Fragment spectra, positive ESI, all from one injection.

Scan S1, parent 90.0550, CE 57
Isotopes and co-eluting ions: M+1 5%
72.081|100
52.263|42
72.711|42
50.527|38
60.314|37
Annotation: Composition C3H8NO2+; not identified further. A better scan would help confirm this. Some main peaks are unassigned, so the spectrum may be mixed. Observed at 9.4 min.

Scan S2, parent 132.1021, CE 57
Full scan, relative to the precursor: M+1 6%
86.096|100 "C5H12N+ (loss of CH2O2)"
69.070|7 "C5H9+ (loss of CH5NO2)"
Annotation: C6H14NO2+; most likely C6H13NO2 as [M+H]+. No structure assigned. Observed at 9.4 min.
Chance of each structure for C6H13NO2 [M+H]+: Leucine, CC(C)CC(N)C(=O)O 32%; Isoleucine, CCC(C)C(N)C(=O)O 11%; Norleucine, CCCCC(N)C(=O)O 4%; none of these 53%

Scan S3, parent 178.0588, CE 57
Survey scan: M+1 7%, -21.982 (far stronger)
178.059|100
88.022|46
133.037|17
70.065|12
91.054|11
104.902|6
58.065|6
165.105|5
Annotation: Composition C6H9N3NaO2+; not identified further. This ion alone may not settle the call. Observed at 9.4 min.

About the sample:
Study organism: Eggerthella lenta
Acquired on: Thermo Q Exactive HF hybrid Orbitrap
Sample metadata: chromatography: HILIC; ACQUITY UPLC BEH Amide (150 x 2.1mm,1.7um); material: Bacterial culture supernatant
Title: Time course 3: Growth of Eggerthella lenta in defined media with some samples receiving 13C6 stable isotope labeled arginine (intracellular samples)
